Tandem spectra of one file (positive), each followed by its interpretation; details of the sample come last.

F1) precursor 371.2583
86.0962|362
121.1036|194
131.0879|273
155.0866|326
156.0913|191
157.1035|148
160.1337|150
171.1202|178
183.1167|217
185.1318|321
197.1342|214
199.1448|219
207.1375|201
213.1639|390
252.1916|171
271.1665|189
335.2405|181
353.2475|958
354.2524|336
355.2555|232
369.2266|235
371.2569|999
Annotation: Neutral losses: H2O to 353.2475. Fragments with one fitting formula: 155.0866 C12H11+, 121.1036 C9H13+, 86.0962 C5H12N+. Ranked ion formulas (unconfirmed): C19H35N2O5+, score 0.16. It comes off at 4.2 min.

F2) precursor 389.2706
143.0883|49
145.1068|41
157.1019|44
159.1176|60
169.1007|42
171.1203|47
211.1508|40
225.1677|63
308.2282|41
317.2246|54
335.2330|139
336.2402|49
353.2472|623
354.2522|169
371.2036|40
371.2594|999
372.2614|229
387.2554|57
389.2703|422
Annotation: Likely formula C24H36O4 ([M+H]+, ion C24H37O4+). Likely class: Steroids and steroid derivatives. A better scan would help confirm this. (p = 0.74). It comes off at 4.2 min.
Possible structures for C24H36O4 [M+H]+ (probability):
3,12-Diketocholanic acid, CC(CCC(=O)O)C1CCC2C3CCC4CC(=O)CCC4(C)C3CC(=O)C12C: 22%
3beta-Hydroxy-11-oxo-5beta-chol-8-en-24-oic Acid, CC(CCC(=O)O)C1CCC2C3=C(C(=O)CC21C)C1(C)CCC(O)CC1CC3: 6%
3alpha-Hydroxy-15-oxo-5beta-chol-8-en-24-oic Acid, CC(CCC(=O)O)C1CC(=O)C2C3=C(CCC21C)C1(C)CCC(O)CC1CC3: 5%
7alpha-hydroxy-3-oxochol-4-en-24-oate, CC(CCC(=O)O)C1CCC2C3C(O)CC4=CC(=O)CCC4(C)C3CCC12C: 4%
something else: 63%
Peak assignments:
389.2703: precursor
371.2594: C24H35O3+
353.2472: C24H33O2+
211.1508: C16H19+
159.1176: C12H15+
157.1019: C12H13+

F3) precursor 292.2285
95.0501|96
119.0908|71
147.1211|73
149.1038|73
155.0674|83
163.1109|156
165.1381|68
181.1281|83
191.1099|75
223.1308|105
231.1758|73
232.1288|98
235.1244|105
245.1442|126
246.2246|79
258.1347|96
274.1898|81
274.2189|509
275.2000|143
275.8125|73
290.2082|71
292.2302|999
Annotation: Composition C18H30NO2+; not identified further. It comes off at 4.2 min.

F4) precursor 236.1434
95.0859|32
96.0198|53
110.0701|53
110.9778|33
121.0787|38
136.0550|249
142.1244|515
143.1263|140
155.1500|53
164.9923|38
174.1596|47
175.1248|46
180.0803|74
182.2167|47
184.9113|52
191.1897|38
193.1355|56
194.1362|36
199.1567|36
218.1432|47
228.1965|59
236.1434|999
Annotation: Neutral losses: C4H8 to 180.0803. It comes off at 4.2 min.

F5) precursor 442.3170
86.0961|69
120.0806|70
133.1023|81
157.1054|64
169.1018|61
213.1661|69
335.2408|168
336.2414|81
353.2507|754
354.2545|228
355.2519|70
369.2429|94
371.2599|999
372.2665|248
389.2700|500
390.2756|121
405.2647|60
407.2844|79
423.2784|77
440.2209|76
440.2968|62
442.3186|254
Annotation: [M+NH4]+ of C24H40O6; best candidate, uncertain: CC(CCC(=O)O)C1CCC2C3C(O)C(O)C4CC(O)CCC4(C)C3CC(O)C12C. Likely class: Steroids and steroid derivatives. (p = 0.54). It comes off at 4.3 min.
Possible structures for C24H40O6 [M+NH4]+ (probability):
CC(CCC(=O)O)C1CCC2C3C(O)C(O)C4CC(O)CCC4(C)C3CC(O)C12C: 54%
CC(CCC(=O)O)C1CCC2C3C(O)CC4(O)CC(O)CCC4(C)C3CC(O)C12C: 4%
2b-Hydroxycholate, CC(CCC(=O)O)C1CCC2C3C(O)CC4CC(O)C(O)CC4(C)C3CC(O)C12C: 3%
something else: 39%
Peak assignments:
442.3186: precursor
407.2844: C24H39O5+
389.2700: C24H37O4+
371.2599: C24H35O3+
355.2519: C20H35O5+
353.2507: C24H33O2+
213.1661: C16H21+
169.1018: C13H13+
133.1023: C10H13+

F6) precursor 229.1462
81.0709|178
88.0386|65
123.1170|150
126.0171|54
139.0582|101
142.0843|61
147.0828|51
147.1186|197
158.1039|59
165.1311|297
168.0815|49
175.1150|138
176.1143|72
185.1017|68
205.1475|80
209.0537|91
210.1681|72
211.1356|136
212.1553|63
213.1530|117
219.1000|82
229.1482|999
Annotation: Neutral losses: H2O to 211.1356, 3 H2O to 175.1150, CH2O2 + H2O to 165.1311. Fragments with one fitting formula: 81.0709 C6H9+. It comes off at 4.3 min.

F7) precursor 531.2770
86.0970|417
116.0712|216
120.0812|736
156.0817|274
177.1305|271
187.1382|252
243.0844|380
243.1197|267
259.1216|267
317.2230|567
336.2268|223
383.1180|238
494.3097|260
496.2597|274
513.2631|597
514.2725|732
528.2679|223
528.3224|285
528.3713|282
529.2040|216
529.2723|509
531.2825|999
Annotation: Fragments with one fitting formula: 116.0712 C5H10NO2+, 86.0970 C5H12N+. Ranked ion formulas (unconfirmed): C25H43N2O8S+, score 0.16; C28H39N2O8+, score 0.11. It comes off at 4.3 min.

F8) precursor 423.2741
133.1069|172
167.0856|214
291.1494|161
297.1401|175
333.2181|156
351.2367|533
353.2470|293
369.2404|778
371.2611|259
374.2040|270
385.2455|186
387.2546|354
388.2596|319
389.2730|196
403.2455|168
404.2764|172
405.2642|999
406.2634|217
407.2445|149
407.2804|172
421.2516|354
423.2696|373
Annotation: Best ion formula, uncertain: C24H39O6+. It comes off at 4.3 min.

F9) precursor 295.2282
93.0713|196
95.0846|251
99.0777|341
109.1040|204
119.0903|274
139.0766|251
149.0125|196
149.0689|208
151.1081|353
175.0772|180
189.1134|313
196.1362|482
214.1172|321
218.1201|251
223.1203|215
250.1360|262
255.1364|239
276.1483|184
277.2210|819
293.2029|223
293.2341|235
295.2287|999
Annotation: Composition C18H31O3+; not identified further. Much of the strong signal is not assigned to this ion. It comes off at 4.4 min.

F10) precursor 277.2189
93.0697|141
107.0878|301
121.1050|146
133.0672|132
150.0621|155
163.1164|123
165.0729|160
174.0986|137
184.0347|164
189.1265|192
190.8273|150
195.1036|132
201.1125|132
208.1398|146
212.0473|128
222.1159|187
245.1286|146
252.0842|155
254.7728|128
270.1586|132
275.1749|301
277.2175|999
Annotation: Best ion formula, uncertain: C18H29O2+. A better scan would help confirm this. Much of the strong signal is not assigned to this ion. It comes off at 4.4 min.

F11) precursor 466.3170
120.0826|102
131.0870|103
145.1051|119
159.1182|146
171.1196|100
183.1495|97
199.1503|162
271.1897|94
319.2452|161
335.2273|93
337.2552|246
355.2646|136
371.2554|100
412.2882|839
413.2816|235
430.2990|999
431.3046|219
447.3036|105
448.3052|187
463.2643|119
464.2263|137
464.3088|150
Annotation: Likely glycocholic acid, CC(CCC(=O)NCC(=O)O)C1CCC2C3C(O)CC4CC(O)CCC4(C)C3CC(O)C12C or a close isomer (C26H43NO6, [M+H]+). Likely class: Steroids and steroid derivatives. (p = 0.74). It comes off at 4.4 min.
Possible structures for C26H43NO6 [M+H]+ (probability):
glycohyocholic acid, CC(CCC(=O)NCC(=O)O)C1CCC2C3C(O)C(O)C4CC(O)CCC4(C)C3CCC12C: 7%
CC(CCC(=O)NCC(=O)O)C1CCC2C3(O)CCC4CC(O)CCC4(C)C3CC(O)C12C: 6%
glycocholic acid, CC(CCC(=O)NCC(=O)O)C1CCC2C3C(O)CC4CC(O)CCC4(C)C3CC(O)C12C: 4%
something else: 83%
Peak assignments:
448.3052: C26H42NO5+
430.2990: C26H40NO4+
412.2882: C26H38NO3+
355.2646: C24H35O2+
337.2552: C24H33O+
319.2452: C24H31+
199.1503: C15H19+
171.1196: C13H15+
159.1182: C12H15+
131.0870: C10H11+
120.0826: C8H10N+

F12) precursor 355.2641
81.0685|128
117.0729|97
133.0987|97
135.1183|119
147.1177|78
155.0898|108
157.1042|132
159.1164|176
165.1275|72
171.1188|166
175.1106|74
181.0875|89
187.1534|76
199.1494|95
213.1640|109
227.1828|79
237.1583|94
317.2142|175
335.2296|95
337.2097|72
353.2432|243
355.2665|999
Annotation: Composition C24H35O2+; not identified further. A better scan would help confirm this. It comes off at 4.4 min.

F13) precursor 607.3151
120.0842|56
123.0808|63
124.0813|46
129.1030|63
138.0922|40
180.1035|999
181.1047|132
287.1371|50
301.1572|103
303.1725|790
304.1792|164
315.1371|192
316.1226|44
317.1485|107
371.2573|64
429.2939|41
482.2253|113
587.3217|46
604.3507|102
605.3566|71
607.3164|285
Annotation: Likely formula C33H42N4O7 ([M+H]+, ion C33H43N4O7+). (p = 0.73). It comes off at 4.5 min.
Peak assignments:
607.3164: precursor
429.2939: C29H37N2O+
371.2573: C19H35N2O5+
317.1485: C12H21N4O6+
315.1371: C17H19N2O4+
304.1792: C14H26NO6+
303.1725: C17H23N2O3+
301.1572: C17H21N2O3+
287.1371: C11H19N4O5+
180.1035: C10H14NO2+
138.0922: C8H12NO+
129.1030: C6H13N2O+
123.0808: C8H11O+

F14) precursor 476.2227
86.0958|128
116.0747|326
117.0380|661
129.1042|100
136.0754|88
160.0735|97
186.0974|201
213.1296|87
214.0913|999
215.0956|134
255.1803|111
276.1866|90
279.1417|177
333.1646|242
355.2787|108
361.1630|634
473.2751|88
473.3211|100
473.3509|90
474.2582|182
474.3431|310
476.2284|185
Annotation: Fragments with one fitting formula: 129.1042 C6H13N2O+, 86.0958 C5H12N+. It comes off at 4.5 min.

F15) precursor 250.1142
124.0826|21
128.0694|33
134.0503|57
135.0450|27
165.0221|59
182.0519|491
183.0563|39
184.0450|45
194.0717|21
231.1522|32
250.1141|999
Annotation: [M+H]+ of C11H15N5S; best candidate, uncertain: N-(3-methylbut-2-enyl)-2-methylsulfanyl-7H-purin-6-amine, CSc1nc(NCC=C(C)C)c2[nH]cnc2n1. A better scan would help confirm this. (p = 0.54). It comes off at 4.5 min.
Possible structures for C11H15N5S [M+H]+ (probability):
N-(3-methylbut-2-enyl)-2-methylsulfanyl-7H-purin-6-amine, CSc1nc(NCC=C(C)C)c2[nH]cnc2n1: 54%
something else: 46%
Peak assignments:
250.1141: precursor
182.0519: C6H8N5S+

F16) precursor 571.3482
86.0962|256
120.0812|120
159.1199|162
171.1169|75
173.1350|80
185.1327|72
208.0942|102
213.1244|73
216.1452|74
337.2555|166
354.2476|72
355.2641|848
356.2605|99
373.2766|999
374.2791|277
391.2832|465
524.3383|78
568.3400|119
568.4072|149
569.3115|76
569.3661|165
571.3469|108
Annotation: Neutral losses: C6H12O6 to 391.2832. Fragments with one fitting formula: 86.0962 C5H12N+. It comes off at 4.5 min.

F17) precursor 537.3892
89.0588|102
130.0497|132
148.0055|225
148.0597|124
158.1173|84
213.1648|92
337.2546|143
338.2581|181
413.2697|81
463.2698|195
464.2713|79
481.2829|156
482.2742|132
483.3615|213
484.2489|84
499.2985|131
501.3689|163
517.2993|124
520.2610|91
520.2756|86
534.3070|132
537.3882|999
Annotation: Composition C30H53N2O6+; not identified further. A better scan would help confirm this. It comes off at 4.5 min.

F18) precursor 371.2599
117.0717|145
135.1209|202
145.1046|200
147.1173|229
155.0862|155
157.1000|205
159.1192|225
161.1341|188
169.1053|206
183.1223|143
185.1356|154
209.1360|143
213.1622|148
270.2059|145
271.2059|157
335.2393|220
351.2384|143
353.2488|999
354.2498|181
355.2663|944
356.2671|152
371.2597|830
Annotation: Composition C24H35O3+; not identified further. It comes off at 4.6 min.

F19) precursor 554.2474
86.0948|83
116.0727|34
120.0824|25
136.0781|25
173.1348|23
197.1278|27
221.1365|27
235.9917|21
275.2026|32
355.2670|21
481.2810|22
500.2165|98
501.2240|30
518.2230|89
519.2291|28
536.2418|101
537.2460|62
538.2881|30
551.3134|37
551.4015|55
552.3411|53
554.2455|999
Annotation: Neutral losses: 3 H2O to 500.2165. Fragments with one fitting formula: 120.0824 C8H10N+, 116.0727 C5H10NO2+. It comes off at 4.6 min.

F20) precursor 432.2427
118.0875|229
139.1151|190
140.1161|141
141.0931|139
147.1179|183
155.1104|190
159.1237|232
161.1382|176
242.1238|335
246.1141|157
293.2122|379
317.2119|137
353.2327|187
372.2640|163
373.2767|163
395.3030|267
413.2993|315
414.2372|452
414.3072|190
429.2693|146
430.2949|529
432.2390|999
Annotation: Fragments with one fitting formula: 159.1237 C6H15N4O+, 147.1179 C11H15+, 141.0931 C8H13O2+, 118.0875 C5H12NO2+. It comes off at 4.6 min.

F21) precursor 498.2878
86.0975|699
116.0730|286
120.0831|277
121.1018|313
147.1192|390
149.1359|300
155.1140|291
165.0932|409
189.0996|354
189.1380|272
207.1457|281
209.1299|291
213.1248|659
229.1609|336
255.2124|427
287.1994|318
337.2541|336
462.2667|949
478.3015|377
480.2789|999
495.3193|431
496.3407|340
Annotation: Likely formula C26H45NO7S ([M+H-H2O]+, ion C26H44NO6S+). A better scan would help confirm this. (p = 0.78). It comes off at 4.6 min.
Peak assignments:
480.2789: C26H42NO5S+
462.2667: C26H40NO4S+
337.2541: C24H33O+
255.2124: C19H27+
229.1609: C16H21O+
165.0932: C10H13O2+
147.1192: C11H15+
121.1018: C9H13+
120.0831: C8H10N+
86.0975: C5H12N+

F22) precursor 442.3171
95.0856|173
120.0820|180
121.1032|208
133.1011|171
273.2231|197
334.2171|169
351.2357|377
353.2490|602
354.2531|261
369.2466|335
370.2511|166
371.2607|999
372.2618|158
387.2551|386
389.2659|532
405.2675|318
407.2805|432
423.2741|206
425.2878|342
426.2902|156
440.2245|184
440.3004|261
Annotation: Best ion formula, uncertain: C24H44NO6+. It comes off at 4.6 min.

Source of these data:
Sample origin: Mus musculus
Mass spectrometer: maXis
Preparation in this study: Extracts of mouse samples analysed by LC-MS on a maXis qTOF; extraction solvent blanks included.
Genotype: Cd8a knockout
Model: MUP-uPA
Project: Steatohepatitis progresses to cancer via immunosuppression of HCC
Keywords: HCC, NAFLD, NASH
Repository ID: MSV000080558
